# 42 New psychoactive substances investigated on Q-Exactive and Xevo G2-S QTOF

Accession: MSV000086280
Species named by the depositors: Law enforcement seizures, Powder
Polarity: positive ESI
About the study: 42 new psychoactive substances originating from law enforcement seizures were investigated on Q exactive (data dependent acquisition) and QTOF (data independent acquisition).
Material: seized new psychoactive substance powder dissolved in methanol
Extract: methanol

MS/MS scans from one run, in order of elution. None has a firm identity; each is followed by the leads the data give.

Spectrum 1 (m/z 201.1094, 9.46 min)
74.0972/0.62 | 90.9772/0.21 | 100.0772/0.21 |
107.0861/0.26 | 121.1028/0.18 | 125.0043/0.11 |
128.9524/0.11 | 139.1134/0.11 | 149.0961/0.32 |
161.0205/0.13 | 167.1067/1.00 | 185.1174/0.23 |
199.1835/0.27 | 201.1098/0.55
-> No confident match or formula.

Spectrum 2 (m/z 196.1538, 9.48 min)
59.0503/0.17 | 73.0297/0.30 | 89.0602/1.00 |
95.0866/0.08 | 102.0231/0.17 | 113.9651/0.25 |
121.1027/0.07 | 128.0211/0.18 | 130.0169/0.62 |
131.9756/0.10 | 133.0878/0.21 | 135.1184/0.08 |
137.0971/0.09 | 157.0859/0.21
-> Best ion formula, uncertain: C8H22NO4+. The call may need more than this one scan.

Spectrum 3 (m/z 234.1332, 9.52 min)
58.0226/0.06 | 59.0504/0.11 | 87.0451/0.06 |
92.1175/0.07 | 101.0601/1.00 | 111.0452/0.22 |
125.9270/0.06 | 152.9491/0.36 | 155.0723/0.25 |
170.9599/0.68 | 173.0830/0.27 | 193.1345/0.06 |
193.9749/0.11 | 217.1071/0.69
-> Best ion formula, uncertain: C10H20NO5+. The call may need more than this one scan.
Chance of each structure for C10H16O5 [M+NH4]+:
- 33% Lactone G (AA-DEG), O=C1CCCCC(=O)OCCOCCO1
- 67% not listed
Peak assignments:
- 217.1071 = C10H17O5+ (NH3 lost)
- 111.0452 = C6H7O2+
- 101.0601 = C5H9O2+
- 87.0451 = C4H7O2+

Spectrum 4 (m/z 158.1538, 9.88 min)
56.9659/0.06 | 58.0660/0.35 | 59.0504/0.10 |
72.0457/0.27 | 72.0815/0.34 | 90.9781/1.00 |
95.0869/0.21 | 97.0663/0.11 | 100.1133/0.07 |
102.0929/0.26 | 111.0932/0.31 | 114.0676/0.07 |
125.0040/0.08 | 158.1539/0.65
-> The ion is C9H20NO+. A better scan would help confirm this.

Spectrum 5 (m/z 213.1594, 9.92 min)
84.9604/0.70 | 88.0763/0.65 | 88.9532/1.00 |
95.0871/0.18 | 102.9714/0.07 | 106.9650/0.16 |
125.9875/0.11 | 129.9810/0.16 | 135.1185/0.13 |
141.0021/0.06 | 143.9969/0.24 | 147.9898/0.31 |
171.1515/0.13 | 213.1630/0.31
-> Best ion formula, uncertain: C11H21N2O2+. The call may need more than this one scan. Some main peaks are unassigned, so the spectrum may be mixed.

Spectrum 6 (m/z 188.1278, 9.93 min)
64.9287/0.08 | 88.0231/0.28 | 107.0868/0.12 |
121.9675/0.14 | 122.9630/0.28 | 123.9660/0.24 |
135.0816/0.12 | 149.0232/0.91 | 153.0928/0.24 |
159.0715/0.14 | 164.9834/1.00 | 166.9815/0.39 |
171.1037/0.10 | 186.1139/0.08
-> Ion C9H18NO3+, likely [M+NH4]+ of C9H14O3; structure open. Some main peaks are unassigned, so the spectrum may be mixed.

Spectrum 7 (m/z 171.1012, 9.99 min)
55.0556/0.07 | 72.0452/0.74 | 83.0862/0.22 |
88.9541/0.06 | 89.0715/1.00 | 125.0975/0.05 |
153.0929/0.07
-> The ion is C9H15O3+. This ion alone may not settle the call. Some main peaks are unassigned, so the spectrum may be mixed.

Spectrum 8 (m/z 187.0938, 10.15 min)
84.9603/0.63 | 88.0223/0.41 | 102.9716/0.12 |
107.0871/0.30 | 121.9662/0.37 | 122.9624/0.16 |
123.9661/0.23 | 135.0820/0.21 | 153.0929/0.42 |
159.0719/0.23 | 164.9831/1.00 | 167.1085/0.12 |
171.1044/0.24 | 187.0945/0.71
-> No annotation.

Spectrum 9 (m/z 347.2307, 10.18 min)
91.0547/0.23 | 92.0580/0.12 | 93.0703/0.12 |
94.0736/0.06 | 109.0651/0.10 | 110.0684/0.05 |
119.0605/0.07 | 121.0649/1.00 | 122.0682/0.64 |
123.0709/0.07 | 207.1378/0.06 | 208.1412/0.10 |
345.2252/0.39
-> Small ions: 119.0605 C7H7N2+, 93.0703 C7H9+, 91.0547 C7H7+.

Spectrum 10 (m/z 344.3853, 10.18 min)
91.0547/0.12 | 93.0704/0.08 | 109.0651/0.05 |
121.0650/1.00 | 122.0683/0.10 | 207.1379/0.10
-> Small ions: 109.0651 C7H9O+, 93.0704 C7H9+, 91.0547 C7H7+.

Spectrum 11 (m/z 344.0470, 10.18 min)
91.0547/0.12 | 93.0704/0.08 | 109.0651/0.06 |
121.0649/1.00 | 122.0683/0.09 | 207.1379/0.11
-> Small ions: 93.0704 C7H9+, 91.0547 C7H7+.

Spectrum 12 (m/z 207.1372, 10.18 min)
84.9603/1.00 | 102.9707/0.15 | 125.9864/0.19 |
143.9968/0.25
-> Best ion formula, uncertain: C13H19O2+. The call may need more than this one scan. Some main peaks are unassigned, so the spectrum may be mixed.

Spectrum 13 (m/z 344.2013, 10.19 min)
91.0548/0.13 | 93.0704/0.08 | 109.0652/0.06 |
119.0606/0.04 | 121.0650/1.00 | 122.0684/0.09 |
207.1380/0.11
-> Small ions: 109.0652 C7H9O+, 93.0704 C7H9+, 91.0548 C7H7+.

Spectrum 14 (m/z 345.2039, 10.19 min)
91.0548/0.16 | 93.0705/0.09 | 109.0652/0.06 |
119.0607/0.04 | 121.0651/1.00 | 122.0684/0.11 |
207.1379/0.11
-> Small ions: 109.0652 C7H9O+, 93.0705 C7H9+, 91.0548 C7H7+.

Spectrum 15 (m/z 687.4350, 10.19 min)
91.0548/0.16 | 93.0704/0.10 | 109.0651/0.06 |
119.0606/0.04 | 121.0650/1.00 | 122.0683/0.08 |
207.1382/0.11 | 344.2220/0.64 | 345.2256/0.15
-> Ion C42H59N2O6+, likely [2M+H]+ of C21H29NO3; structure open. This ion alone may not settle the call.
Peak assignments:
- 344.2220 = C21H30NO3+
- 207.1382 = C13H19O2+
- 121.0650 = C8H9O+
- 119.0606 = C7H7N2+
- 109.0651 = C7H9O+
- 93.0704 = C7H9+
- 91.0548 = C7H7+

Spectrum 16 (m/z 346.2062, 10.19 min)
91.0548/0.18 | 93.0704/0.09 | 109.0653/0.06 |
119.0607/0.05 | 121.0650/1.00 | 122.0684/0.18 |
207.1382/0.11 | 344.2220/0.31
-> Small ions: 109.0653 C7H9O+, 93.0704 C7H9+, 91.0548 C7H7+.

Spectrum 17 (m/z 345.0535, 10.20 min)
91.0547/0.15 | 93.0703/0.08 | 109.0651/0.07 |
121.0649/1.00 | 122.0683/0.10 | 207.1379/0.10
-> Formula candidates: C16H13N2O5S+, score 0.77; C10H14N2NaO10+, score 0.22. The first would be C16H12N2O5S as [M+H]+. If C16H13N2O5S+: peaks explained: 121.0649 C8H9O+, 91.0547 C7H7+.

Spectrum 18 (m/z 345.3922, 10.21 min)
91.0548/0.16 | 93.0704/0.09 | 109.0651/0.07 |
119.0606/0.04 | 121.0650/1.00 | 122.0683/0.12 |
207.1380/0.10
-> Small ions: 93.0704 C7H9+, 91.0548 C7H7+.

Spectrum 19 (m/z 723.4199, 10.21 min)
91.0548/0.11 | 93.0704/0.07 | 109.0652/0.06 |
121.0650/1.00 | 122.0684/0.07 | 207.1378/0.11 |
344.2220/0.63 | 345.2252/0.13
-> Small ions: 109.0652 C7H9O+, 93.0704 C7H9+, 91.0548 C7H7+.

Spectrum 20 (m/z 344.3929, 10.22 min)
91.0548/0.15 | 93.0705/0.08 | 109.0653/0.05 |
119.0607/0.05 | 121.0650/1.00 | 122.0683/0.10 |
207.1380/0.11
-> Small ions: 109.0653 C7H9O+, 93.0705 C7H9+, 91.0548 C7H7+.

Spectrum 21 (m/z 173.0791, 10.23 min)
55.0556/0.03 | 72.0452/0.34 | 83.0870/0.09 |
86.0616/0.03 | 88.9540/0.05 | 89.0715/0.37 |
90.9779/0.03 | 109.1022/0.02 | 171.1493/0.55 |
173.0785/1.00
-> No confident match or formula.

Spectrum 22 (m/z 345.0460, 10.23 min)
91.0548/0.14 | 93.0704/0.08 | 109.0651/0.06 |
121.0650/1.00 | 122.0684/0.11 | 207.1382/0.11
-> Formula candidates: C10H15N2NaO8P+, score 0.72; C12H14N2O8P+, score 0.08. The first would be C10H15N2O8P as [M+Na]+. If C10H15N2NaO8P+: peaks explained: 121.0650 C8H9O+, 109.0651 C7H9O+, 93.0704 C7H9+, 91.0548 C7H7+.

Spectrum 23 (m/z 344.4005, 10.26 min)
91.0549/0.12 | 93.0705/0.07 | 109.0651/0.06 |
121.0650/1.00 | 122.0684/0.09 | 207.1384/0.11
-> Small ions: 93.0705 C7H9+, 91.0549 C7H7+.

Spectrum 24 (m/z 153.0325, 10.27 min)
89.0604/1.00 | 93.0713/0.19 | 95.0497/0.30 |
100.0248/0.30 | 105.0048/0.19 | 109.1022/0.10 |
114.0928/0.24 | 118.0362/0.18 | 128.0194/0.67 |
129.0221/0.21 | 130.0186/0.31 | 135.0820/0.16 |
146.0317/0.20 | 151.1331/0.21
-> Small ions: 89.0604 C4H9O2+.

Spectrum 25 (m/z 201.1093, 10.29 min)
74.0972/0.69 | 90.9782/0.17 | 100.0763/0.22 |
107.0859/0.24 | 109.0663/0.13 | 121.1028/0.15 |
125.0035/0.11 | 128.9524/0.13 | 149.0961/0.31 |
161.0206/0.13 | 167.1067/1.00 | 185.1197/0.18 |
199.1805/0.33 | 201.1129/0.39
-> Unassigned.

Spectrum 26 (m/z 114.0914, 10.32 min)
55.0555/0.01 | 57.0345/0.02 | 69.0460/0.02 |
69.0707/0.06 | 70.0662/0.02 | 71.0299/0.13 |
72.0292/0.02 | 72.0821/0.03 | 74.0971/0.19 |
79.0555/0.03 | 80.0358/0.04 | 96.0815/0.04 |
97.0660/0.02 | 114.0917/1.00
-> Best ion formula, uncertain: C6H12NO+. The call may need more than this one scan.
Chance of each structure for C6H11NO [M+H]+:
- 28% Caprolactam, OC1=NCCCCC1
- 72% not listed
Peak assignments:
- 114.0917 = C6H12NO+ precursor
- 97.0660 = C6H9O+ (NH3 lost)
- 96.0815 = C6H10N+ (H2O lost)
- 70.0662 = C4H8N+ (C2H4O lost)
- 69.0707 = C5H9+ (CH3NO lost)
- 57.0345 = C3H5O+ (C3H7N lost)

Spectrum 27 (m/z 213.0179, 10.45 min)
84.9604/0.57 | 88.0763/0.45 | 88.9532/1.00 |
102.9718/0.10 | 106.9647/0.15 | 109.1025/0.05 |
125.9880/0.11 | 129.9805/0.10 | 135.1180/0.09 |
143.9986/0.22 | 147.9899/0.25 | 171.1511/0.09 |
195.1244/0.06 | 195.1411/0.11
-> Unassigned.

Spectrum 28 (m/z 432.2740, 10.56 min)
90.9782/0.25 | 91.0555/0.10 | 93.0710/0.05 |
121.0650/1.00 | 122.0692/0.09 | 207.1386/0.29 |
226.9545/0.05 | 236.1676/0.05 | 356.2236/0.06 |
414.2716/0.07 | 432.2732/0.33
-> Best ion formula, uncertain: C25H38NO5+.
Peak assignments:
- 432.2732 = C25H38NO5+ precursor
- 356.2236 = C22H30NO3+ (C3H8O2 lost)
- 207.1386 = C13H19O2+
- 121.0650 = C8H9O+
- 93.0710 = C7H9+

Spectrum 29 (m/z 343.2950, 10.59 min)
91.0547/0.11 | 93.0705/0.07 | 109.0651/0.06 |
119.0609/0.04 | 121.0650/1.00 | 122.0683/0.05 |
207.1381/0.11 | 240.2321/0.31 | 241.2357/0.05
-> Best ion formula, uncertain: C19H39N2O3+.
Peak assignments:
- 240.2321 = C15H30NO+
- 121.0650 = C8H9O+
- 119.0609 = C7H7N2+
- 109.0651 = C7H9O+
- 93.0705 = C7H9+
- 91.0547 = C7H7+
